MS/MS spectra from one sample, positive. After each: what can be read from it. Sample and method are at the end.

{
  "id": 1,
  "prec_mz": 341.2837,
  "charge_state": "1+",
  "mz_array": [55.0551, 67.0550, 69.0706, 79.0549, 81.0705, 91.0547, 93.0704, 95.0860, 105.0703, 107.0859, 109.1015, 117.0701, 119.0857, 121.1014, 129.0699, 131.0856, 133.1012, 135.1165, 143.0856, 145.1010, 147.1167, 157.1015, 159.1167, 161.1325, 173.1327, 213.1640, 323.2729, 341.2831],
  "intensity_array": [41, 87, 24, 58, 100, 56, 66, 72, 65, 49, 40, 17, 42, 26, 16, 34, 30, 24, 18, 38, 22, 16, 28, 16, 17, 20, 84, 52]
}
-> Fragments with one fitting formula: 173.1327 C13H17+, 157.1015 C12H13+, 143.0856 C11H11+, 131.0856 C10H11+, 129.0699 C10H9+, 121.1014 C9H13+, 119.0857 C9H11+, 117.0701 C9H9+, 109.1015 C8H13+, 107.0859 C8H11+, 105.0703 C8H9+, 95.0860 C7H11+, 93.0704 C7H9+, 91.0547 C7H7+, 81.0705 C6H9+, 79.0549 C6H7+, 69.0706 C5H9+, 67.0550 C5H7+. Formula: undetermined. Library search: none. RT = 9.2 min CE 60.

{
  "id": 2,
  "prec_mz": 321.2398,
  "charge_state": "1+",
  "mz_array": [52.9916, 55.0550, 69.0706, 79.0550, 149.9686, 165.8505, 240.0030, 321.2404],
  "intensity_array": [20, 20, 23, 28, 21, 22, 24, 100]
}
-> Ion formula C18H34NaO3+; adduct and structure open. Another ion of the same compound would help confirm this. RT = 9.7 min CE 60.

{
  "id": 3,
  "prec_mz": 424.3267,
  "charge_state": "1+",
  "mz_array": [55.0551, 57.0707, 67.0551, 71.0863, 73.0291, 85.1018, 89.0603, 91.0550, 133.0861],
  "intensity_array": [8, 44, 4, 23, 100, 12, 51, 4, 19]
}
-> Ion C21H46NO7+, likely [M+NH4]+ of C21H42O7; structure open. Class: Carboxylic acids and derivatives. RT = 9.6 min CE 60.
Structure candidates for C21H42O7 [M+NH4]+, most likely first: CCCCCCCCCCOCCOCCOCCOCCOCCOC=O (in silico) (0.17); not listed (0.83)
Peak formulas, by exact mass: m/z 133.0861 C6H13O3+; m/z 91.0550 C7H7+; m/z 89.0603 C4H9O2+; m/z 85.1018 C6H13+; m/z 73.0291 C3H5O2+; m/z 71.0863 C5H11+; m/z 67.0551 C5H7+; m/z 57.0707 C4H9+; m/z 55.0551 C4H7+

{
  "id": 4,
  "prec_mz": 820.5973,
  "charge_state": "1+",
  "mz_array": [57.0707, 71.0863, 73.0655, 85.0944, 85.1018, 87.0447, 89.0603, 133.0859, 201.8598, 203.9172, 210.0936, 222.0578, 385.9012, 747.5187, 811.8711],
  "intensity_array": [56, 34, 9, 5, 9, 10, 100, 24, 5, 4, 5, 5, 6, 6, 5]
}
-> Ion C40H86NO15+, likely [M+NH4]+ of C40H82O15; structure open. RT = 9.7 min CE 60.
Structure candidates for C40H82O15 [M+NH4]+, most likely first: CCCCCCCCCCCCOCCOCCOCCOCCOCCOCCOCCOCCOCCOCCOCCOCCOCCOCCO (0.30); not listed (0.70)
Peak formulas, by exact mass: m/z 133.0859 C6H13O3+; m/z 89.0603 C4H9O2+; m/z 87.0447 C4H7O2+; m/z 85.1018 C6H13+; m/z 73.0655 C4H9O+; m/z 71.0863 C5H11+; m/z 57.0707 C4H9+

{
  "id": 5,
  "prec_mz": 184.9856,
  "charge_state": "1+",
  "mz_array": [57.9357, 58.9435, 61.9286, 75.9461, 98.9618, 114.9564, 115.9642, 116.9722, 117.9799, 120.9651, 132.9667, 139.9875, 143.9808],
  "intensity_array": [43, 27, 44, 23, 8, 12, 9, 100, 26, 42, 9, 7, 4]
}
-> Likely inorganic or metal-containing ion. RT = 9.6 min CE 60.

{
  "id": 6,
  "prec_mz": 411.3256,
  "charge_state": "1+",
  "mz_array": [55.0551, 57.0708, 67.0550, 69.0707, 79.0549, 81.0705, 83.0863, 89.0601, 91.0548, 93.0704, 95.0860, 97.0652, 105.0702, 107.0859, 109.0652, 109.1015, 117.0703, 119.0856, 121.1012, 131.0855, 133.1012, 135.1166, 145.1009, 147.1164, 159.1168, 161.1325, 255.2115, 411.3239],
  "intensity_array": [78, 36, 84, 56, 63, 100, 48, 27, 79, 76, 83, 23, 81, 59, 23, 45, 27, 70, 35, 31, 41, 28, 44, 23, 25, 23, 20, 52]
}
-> Tentative formulas, best first: C28H43O2+ 0.88. Under C28H43O2+: peaks explained: 255.2115 C19H27+, 161.1325 C12H17+, 159.1168 C12H15+, 145.1009 C11H13+, 135.1166 C10H15+, 133.1012 C10H13+, 131.0855 C10H11+, 121.1012 C9H13+, 119.0856 C9H11+, 117.0703 C9H9+, 109.1015 C8H13+, 109.0652 C7H9O+, 107.0859 C8H11+, 105.0702 C8H9+, 97.0652 C6H9O+, 95.0860 C7H11+, 93.0704 C7H9+, 91.0548 C7H7+, 83.0863 C6H11+, 81.0705 C6H9+, 79.0549 C6H7+, 69.0707 C5H9+, 67.0550 C5H7+, 57.0708 C4H9+, 55.0551 C4H7+. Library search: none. RT = 9.7 min CE 60.

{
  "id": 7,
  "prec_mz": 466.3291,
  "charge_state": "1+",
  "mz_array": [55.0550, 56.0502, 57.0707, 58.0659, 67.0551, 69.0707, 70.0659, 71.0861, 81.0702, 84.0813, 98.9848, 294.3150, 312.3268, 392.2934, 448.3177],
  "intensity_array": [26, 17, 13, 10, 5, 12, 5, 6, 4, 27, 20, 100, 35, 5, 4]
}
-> Ion formula C23H49NO6P+; adduct and structure open. Class: Glycerophospholipids. RT = 9.8 min CE 60.
Peak formulas, by exact mass: m/z 392.2934 C20H43NO4P+ loss of C3H6O2; m/z 312.3268 C20H42NO+ loss of C3H7O5P; m/z 98.9848 H4O4P+; m/z 84.0813 C5H10N+; m/z 81.0702 C6H9+; m/z 71.0861 C5H11+; m/z 70.0659 C4H8N+; m/z 69.0707 C5H9+; m/z 67.0551 C5H7+; m/z 58.0659 C3H8N+; m/z 57.0707 C4H9+; m/z 56.0502 C3H6N+; m/z 55.0550 C4H7+

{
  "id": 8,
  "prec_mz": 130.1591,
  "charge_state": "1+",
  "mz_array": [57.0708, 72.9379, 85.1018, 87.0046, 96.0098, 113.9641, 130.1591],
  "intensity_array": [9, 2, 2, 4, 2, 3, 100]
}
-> Ion formula probably C8H20N+. RT = 9.8 min CE 60.
Peak formulas, by exact mass: m/z 130.1591 precursor; m/z 85.1018 C6H13+ loss of C2H7N; m/z 57.0708 C4H9+ loss of C4H11N

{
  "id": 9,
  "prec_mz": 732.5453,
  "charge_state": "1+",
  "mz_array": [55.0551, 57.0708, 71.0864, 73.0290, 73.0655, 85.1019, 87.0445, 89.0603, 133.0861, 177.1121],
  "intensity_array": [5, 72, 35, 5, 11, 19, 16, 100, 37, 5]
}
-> [M+NH4]+ of C36H74O13; a weak lead is CCCCCCCCCCCCOCCOCCOCCOCCOCCOCCOCCOCCOCCOCCOCCOCCO or something close to it. Class: Organooxygen compounds. RT = 9.8 min CE 60.
Structure candidates for C36H74O13 [M+NH4]+, most likely first: CCCCCCCCCCCCOCCOCCOCCOCCOCCOCCOCCOCCOCCOCCOCCOCCO (0.55); not listed (0.45)
Peak formulas, by exact mass: m/z 177.1121 C8H17O4+; m/z 133.0861 C6H13O3+; m/z 89.0603 C4H9O2+; m/z 87.0445 C4H7O2+; m/z 85.1019 C6H13+; m/z 73.0655 C4H9O+; m/z 73.0290 C3H5O2+; m/z 71.0864 C5H11+; m/z 57.0708 C4H9+; m/z 55.0551 C4H7+

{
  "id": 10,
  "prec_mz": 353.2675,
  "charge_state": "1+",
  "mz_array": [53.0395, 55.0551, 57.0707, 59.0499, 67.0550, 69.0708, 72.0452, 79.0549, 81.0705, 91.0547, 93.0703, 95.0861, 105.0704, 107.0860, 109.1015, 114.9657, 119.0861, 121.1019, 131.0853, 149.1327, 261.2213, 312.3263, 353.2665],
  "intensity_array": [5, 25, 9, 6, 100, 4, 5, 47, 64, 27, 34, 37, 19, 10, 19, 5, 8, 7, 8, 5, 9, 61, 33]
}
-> Probably MG 18:3, C21H36O4, as [M+H]+. A better scan would help confirm this. RT = 9.3 min CE 60.
Peak formulas, by exact mass: m/z 353.2665 precursor; m/z 149.1327 C11H17+; m/z 131.0853 C10H11+; m/z 121.1019 C9H13+; m/z 119.0861 C9H11+; m/z 109.1015 C8H13+; m/z 107.0860 C8H11+; m/z 105.0704 C8H9+; m/z 95.0861 C7H11+; m/z 93.0703 C7H9+; m/z 91.0547 C7H7+; m/z 81.0705 C6H9+; m/z 79.0549 C6H7+; m/z 69.0708 C5H9+; m/z 67.0550 C5H7+; m/z 59.0499 C3H7O+; m/z 57.0707 C4H9+; m/z 55.0551 C4H7+; m/z 53.0395 C4H5+

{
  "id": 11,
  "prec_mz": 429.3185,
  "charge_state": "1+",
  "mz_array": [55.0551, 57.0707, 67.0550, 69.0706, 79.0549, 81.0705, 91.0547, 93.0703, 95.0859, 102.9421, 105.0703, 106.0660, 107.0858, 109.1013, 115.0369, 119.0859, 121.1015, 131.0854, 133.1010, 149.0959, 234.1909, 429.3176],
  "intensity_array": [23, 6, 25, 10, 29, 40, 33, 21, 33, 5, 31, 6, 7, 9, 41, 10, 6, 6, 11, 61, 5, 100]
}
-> Fragments with one fitting formula: 121.1015 C9H13+, 119.0859 C9H11+, 109.1013 C8H13+, 107.0858 C8H11+, 106.0660 C7H8N+, 105.0703 C8H9+, 95.0859 C7H11+, 93.0703 C7H9+, 91.0547 C7H7+, 81.0705 C6H9+, 79.0549 C6H7+, 69.0706 C5H9+, 67.0550 C5H7+. Formula: undetermined. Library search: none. RT = 9.2 min CE 60.

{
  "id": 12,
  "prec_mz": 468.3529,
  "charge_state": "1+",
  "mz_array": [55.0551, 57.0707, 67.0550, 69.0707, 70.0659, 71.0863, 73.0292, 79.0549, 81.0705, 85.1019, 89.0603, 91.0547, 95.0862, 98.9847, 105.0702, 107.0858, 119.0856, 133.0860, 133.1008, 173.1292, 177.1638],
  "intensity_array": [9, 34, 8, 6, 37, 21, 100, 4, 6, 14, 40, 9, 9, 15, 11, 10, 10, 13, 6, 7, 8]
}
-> Ion formula probably C23H50NO8+. The call may need more than this one scan. RT = 9.6 min CE 60.
Peak formulas, by exact mass: m/z 177.1638 C13H21+; m/z 133.1008 C10H13+; m/z 133.0860 C6H13O3+; m/z 119.0856 C9H11+; m/z 107.0858 C8H11+; m/z 105.0702 C8H9+; m/z 95.0862 C7H11+; m/z 91.0547 C7H7+; m/z 89.0603 C4H9O2+; m/z 85.1019 C6H13+; m/z 81.0705 C6H9+; m/z 79.0549 C6H7+; m/z 73.0292 C3H5O2+; m/z 71.0863 C5H11+; m/z 69.0707 C5H9+; m/z 67.0550 C5H7+; m/z 57.0707 C4H9+; m/z 55.0551 C4H7+

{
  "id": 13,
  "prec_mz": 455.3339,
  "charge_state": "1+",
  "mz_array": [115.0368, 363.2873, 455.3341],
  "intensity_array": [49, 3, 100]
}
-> Ion C24H48NaO6+, likely [M+Na]+ of C24H48O6; structure open. A better scan would help confirm this. RT = 9.7 min CE 60.
Peak formulas, by exact mass: m/z 455.3341 precursor; m/z 115.0368 C3H8NaO3+

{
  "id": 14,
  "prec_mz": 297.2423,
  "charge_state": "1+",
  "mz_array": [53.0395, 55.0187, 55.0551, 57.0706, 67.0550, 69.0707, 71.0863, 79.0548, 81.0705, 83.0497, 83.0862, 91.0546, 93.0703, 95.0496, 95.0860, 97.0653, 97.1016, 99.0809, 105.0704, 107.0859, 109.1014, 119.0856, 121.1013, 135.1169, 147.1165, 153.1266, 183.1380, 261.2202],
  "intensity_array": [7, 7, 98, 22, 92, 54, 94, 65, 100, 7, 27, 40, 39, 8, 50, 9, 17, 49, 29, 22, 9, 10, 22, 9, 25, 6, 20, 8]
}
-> A weak lead: FA 18:2;O, C18H32O3, [M+H]+. RT = 9.1 min CE 60.
Peak formulas, by exact mass: m/z 183.1380 C11H19O2+ loss of C7H14O; m/z 147.1165 C11H15+ loss of C7H18O3; m/z 135.1169 C10H15+ loss of C8H18O3; m/z 121.1013 C9H13+ loss of C9H20O3; m/z 119.0856 C9H11+ loss of C9H22O3; m/z 109.1014 C8H13+ loss of C10H20O3; m/z 107.0859 C8H11+ loss of C10H22O3; m/z 105.0704 C8H9+ loss of C10H24O3; m/z 99.0809 C6H11O+ loss of C12H22O2; m/z 97.1016 C7H13+; m/z 97.0653 C6H9O+; m/z 95.0860 C7H11+; m/z 95.0496 C6H7O+; m/z 93.0703 C7H9+; m/z 91.0546 C7H7+; m/z 83.0862 C6H11+; m/z 83.0497 C5H7O+; m/z 81.0705 C6H9+; m/z 79.0548 C6H7+; m/z 71.0863 C5H11+; m/z 69.0707 C5H9+; m/z 67.0550 C5H7+; m/z 57.0706 C4H9+; m/z 55.0551 C4H7+; m/z 55.0187 C3H3O+; m/z 53.0395 C4H5+

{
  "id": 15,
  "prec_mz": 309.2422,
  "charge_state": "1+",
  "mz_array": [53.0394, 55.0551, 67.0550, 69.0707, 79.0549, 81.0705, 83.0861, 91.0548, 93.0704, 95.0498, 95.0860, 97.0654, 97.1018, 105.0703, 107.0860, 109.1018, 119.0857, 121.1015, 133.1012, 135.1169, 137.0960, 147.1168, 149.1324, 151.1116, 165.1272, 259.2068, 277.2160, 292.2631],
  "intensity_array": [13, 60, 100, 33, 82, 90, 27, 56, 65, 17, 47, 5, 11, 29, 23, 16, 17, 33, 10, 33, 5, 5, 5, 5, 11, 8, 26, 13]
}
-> A weak lead: MG 16:2, C19H34O4, [M+H-H2O]+. RT = 9.6 min CE 60.
Peak formulas, by exact mass: m/z 259.2068 C18H27O+ loss of CH6O2; m/z 165.1272 C11H17O+ loss of C8H16O2; m/z 151.1116 C10H15O+ loss of C9H18O2; m/z 149.1324 C11H17+ loss of C8H16O3; m/z 147.1168 C11H15+ loss of C8H18O3; m/z 137.0960 C9H13O+ loss of C10H20O2; m/z 135.1169 C10H15+ loss of C9H18O3; m/z 133.1012 C10H13+ loss of C9H20O3; m/z 121.1015 C9H13+ loss of C10H20O3; m/z 119.0857 C9H11+ loss of C10H22O3; m/z 109.1018 C8H13+; m/z 107.0860 C8H11+; m/z 105.0703 C8H9+; m/z 97.1018 C7H13+; m/z 97.0654 C6H9O+; m/z 95.0860 C7H11+; m/z 95.0498 C6H7O+; m/z 93.0704 C7H9+; m/z 91.0548 C7H7+; m/z 83.0861 C6H11+; m/z 81.0705 C6H9+; m/z 79.0549 C6H7+; m/z 69.0707 C5H9+; m/z 67.0550 C5H7+; m/z 55.0551 C4H7+; m/z 53.0394 C4H5+

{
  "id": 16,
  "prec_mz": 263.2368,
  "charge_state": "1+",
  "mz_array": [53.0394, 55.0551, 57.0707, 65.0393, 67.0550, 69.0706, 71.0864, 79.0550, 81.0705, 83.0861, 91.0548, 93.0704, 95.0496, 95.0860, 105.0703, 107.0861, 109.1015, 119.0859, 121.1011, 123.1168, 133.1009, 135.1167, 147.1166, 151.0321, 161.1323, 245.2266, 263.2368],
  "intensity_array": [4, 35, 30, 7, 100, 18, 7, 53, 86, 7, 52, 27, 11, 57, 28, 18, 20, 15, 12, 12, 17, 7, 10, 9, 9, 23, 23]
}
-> Ion formula C18H31O+; adduct and structure open. Class: Fatty Acyls. RT = 9.7 min CE 60.
Peak formulas, by exact mass: m/z 263.2368 precursor; m/z 245.2266 C18H29+ loss of H2O; m/z 161.1323 C12H17+ loss of C6H14O; m/z 147.1166 C11H15+ loss of C7H16O; m/z 135.1167 C10H15+ loss of C8H16O; m/z 133.1009 C10H13+ loss of C8H18O; m/z 123.1168 C9H15+ loss of C9H16O; m/z 121.1011 C9H13+ loss of C9H18O; m/z 119.0859 C9H11+ loss of C9H20O; m/z 109.1015 C8H13+ loss of C10H18O; m/z 107.0861 C8H11+ loss of C10H20O; m/z 105.0703 C8H9+ loss of C10H22O; m/z 95.0860 C7H11+ loss of C11H20O; m/z 95.0496 C6H7O+ loss of C12H24; m/z 93.0704 C7H9+ loss of C11H22O; m/z 91.0548 C7H7+ loss of C11H24O; m/z 83.0861 C6H11+ loss of C12H20O; m/z 81.0705 C6H9+ loss of C12H22O; m/z 79.0550 C6H7+ loss of C12H24O; m/z 71.0864 C5H11+ loss of C13H20O; m/z 69.0706 C5H9+ loss of C13H22O; m/z 67.0550 C5H7+ loss of C13H24O; m/z 65.0393 C5H5+ loss of C13H26O; m/z 57.0707 C4H9+; m/z 55.0551 C4H7+; m/z 53.0394 C4H5+

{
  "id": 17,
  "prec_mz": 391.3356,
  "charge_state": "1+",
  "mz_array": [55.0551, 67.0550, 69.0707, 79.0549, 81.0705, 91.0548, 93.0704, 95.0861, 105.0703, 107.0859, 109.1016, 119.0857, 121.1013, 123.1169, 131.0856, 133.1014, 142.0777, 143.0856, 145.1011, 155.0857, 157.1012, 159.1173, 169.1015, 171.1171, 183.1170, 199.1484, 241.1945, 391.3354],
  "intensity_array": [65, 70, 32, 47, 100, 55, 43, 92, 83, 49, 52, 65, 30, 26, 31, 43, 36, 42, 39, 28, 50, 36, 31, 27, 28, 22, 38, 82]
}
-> Ion formula probably C29H43+. RT = 9.5 min CE 60.
Peak formulas, by exact mass: m/z 391.3354 precursor; m/z 199.1484 C15H19+ loss of C14H24; m/z 183.1170 C14H15+; m/z 171.1171 C13H15+; m/z 169.1015 C13H13+; m/z 159.1173 C12H15+; m/z 157.1012 C12H13+; m/z 155.0857 C12H11+; m/z 145.1011 C11H13+; m/z 143.0856 C11H11+; m/z 142.0777 C11H10+•; m/z 133.1014 C10H13+; m/z 131.0856 C10H11+; m/z 123.1169 C9H15+; m/z 121.1013 C9H13+; m/z 119.0857 C9H11+; m/z 109.1016 C8H13+; m/z 107.0859 C8H11+; m/z 105.0703 C8H9+; m/z 95.0861 C7H11+; m/z 93.0704 C7H9+; m/z 91.0548 C7H7+; m/z 81.0705 C6H9+; m/z 79.0549 C6H7+; m/z 69.0707 C5H9+; m/z 67.0550 C5H7+; m/z 55.0551 C4H7+

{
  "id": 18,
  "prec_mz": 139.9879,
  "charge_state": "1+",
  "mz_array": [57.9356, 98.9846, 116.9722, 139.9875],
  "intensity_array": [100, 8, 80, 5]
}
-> Likely inorganic or metal-containing ion. RT = 9.5 min CE 60.

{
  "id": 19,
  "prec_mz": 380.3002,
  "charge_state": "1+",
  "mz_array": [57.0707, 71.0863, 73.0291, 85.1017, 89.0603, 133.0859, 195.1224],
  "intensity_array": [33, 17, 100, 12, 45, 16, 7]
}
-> Ion C19H42NO6+, likely [M+NH4]+ of C19H38O6; structure open. RT = 9.7 min CE 60.
Peak formulas, by exact mass: m/z 133.0859 C6H13O3+; m/z 89.0603 C4H9O2+; m/z 85.1017 C6H13+; m/z 73.0291 C3H5O2+; m/z 71.0863 C5H11+; m/z 57.0707 C4H9+

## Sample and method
Source: Rattus norvegicus
MS platform: Thermo Q Exactive Orbitrap
Sample metadata: material: feces; health: CCl4-induced liver fibrosis; dose: 100 mg/kg body weight; time: 2 weeks; chromatography: Reversed phase; ACQUITY UPLC HSS T3 (100 x 2.1mm, 1.8um); treatment: 40% CCl4 + corn oil(Two times each week)
Project: Bashaga Mongolian medicine anti-liver based on ' intestinal flora-tryptophan metabolism-liver axis ' Study on the mechanism of fiber action
